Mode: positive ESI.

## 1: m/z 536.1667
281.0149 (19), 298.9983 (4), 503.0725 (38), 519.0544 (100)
Reads as siloxane background ion. A better scan would help confirm this. Confidence 0.93. RT = 1112 s

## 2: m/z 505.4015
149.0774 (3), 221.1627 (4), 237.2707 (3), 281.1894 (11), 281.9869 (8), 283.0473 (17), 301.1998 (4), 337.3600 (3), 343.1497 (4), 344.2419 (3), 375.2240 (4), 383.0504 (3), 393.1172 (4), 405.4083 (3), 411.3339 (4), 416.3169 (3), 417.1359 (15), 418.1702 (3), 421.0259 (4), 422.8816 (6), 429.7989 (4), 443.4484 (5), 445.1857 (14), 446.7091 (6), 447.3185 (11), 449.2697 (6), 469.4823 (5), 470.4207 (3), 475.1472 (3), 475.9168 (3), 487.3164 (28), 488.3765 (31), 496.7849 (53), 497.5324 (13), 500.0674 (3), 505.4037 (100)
Tentative composition C30H53N2O4+. A better scan would help confirm this. RT = 1117 s

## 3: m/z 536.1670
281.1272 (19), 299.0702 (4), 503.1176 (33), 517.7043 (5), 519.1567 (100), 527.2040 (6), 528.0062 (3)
Reads as siloxane background ion. A better scan would help confirm this. Confidence 0.93. RT = 1122 s

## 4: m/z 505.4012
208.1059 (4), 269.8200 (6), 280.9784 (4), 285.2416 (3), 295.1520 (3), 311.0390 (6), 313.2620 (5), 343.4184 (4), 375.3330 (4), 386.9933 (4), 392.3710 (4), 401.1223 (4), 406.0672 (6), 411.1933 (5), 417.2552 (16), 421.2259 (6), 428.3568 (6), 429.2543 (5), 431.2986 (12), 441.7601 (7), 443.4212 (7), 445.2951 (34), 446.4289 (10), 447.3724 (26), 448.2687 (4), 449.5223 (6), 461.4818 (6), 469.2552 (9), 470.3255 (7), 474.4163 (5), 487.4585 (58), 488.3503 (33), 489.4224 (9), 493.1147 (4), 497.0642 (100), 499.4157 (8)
Tentative composition C30H53N2O4+. A better scan would help confirm this. RT = 1129 s

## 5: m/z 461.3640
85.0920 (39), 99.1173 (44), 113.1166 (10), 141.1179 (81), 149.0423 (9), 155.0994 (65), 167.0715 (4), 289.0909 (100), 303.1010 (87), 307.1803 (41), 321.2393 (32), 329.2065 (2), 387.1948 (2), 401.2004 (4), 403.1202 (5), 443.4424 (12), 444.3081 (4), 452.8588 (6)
Tentative composition C29H49O4+. A better scan would help confirm this. Much of the strong signal is not assigned to this ion. RT = 1138 s

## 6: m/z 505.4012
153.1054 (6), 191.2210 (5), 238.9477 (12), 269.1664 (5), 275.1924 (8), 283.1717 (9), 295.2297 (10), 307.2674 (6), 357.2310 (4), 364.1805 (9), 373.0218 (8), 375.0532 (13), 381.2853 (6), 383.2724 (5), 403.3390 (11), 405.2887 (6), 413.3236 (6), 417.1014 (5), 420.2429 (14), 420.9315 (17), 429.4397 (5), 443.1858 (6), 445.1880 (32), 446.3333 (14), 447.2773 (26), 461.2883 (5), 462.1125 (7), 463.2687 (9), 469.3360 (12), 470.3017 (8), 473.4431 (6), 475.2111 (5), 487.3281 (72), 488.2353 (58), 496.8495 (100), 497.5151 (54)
Tentative composition C30H53N2O4+. A better scan would help confirm this. Much of the strong signal is not assigned to this ion. RT = 1140 s

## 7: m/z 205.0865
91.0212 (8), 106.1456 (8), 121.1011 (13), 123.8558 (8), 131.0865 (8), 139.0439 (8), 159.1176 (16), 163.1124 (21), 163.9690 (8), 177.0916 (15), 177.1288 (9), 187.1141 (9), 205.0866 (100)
Tentative composition C12H13O3+. A better scan would help confirm this. RT = 1142 s

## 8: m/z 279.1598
149.0239 (100, C8H5O3+ (loss of C8H18O)), 279.1573 (6, precursor)
C16H23O4+; most likely C16H22O4 as [M+H]+. No structure assigned. Class: Benzene and substituted derivatives. Confidence 0.88. RT = 1143 s.
Chance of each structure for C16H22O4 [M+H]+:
  30% Diisobutyl phthalate, CC(C)COC(=O)c1ccccc1C(=O)OCC(C)C
  5% Octyl hydrogen phthalate, CCCCCCCCOC(=O)c1ccccc1C(=O)O
  4% Dibutyl phthalate, CCCCOC(=O)c1ccccc1C(=O)OCCCC
  61% something else

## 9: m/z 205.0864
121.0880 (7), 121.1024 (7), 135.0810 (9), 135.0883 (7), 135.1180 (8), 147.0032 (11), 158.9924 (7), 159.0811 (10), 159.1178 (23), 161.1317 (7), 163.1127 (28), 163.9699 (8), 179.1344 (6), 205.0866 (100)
Tentative composition C12H13O3+. A better scan would help confirm this. RT = 1150 s

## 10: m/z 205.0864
69.0132 (3), 99.0912 (2), 109.1369 (3), 111.1237 (2), 145.1819 (10), 147.1798 (10), 149.0596 (100, C9H9O2+ (loss of C3H4O)), 159.1883 (7), 163.1870 (32), 164.1091 (18), 177.2089 (11)
Tentative composition C12H13O3+. Confidence 0.73. RT = 1151 s

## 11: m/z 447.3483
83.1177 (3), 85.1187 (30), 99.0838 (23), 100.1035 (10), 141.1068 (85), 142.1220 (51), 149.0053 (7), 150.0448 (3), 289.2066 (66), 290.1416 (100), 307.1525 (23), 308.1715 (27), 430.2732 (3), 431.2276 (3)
Tentative composition C28H47O4+. A better scan would help confirm this. Much of the strong signal is not assigned to this ion. RT = 1153 s

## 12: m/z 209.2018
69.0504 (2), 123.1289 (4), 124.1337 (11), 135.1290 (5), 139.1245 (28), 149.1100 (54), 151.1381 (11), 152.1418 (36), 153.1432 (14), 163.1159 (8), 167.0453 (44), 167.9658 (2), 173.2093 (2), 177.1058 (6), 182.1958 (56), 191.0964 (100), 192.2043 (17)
Composition C13H25N2+; not identified further. A better scan would help confirm this. RT = 1155 s

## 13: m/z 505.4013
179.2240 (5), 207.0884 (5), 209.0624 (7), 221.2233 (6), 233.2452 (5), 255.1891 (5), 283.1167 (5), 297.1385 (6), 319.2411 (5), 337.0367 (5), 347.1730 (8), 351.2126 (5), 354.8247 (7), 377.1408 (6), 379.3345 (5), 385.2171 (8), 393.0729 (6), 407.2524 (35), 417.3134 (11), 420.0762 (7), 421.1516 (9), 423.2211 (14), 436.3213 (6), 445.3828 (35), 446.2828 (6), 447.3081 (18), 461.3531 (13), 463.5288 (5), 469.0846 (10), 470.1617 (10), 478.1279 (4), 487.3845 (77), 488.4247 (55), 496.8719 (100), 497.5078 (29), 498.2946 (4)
Tentative composition C30H53N2O4+. A better scan would help confirm this. RT = 1156 s

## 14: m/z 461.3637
149.0239 (100, C8H5O3+), 249.1859 (15, C16H25O2+), 250.1894 (23), 251.1915 (9), 255.1215 (2), 461.3587 (2, precursor)
C29H49O4+; most likely C29H48O4 as [M+H]+. No structure assigned. Class: Benzene and substituted derivatives. Confidence 0.83. RT = 1161 s.
Chance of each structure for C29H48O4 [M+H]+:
  30% 1-O-decyl 2-O-undecyl benzene-1,2-dicarboxylate, CCCCCCCCCCCOC(=O)c1ccccc1C(=O)OCCCCCCCCCC
  11% 2-henicosoxycarbonylbenzoic acid, CCCCCCCCCCCCCCCCCCCCCOC(=O)c1ccccc1C(=O)O
  4% 2-O-heptan-2-yl 1-O-tetradecyl benzene-1,2-dicarboxylate, CCCCCCCCCCCCCCOC(=O)c1ccccc1C(=O)OC(C)CCCCC
  3% CCCCCCCCCCCCCOC(=O)c1ccccc1C(=O)OC(C)CCCC(C)C
  3% 2-O-hexadecyl 1-O-pentyl benzene-1,2-dicarboxylate, CCCCCCCCCCCCCCCCOC(=O)c1ccccc1C(=O)OCCCCC
  49% something else

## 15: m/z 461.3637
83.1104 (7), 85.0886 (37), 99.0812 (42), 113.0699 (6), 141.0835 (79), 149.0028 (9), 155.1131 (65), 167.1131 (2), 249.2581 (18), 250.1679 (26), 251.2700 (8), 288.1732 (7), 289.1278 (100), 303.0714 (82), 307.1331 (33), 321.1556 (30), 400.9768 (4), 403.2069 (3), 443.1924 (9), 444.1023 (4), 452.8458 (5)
Composition C29H49O4+; not identified further. A better scan would help confirm this. Much of the strong signal is not assigned to this ion. RT = 1161 s

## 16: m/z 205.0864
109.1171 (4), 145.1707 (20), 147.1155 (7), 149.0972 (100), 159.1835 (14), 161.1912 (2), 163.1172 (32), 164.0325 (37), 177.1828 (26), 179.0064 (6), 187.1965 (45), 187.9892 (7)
Tentative composition C12H13O3+. A better scan would help confirm this. Much of the strong signal is not assigned to this ion. RT = 1164 s

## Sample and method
MS platform: LTQ Velos ETD
Method: LC-MS/MS lipidomics, positive mode
Run type: pooled QC
Dataset: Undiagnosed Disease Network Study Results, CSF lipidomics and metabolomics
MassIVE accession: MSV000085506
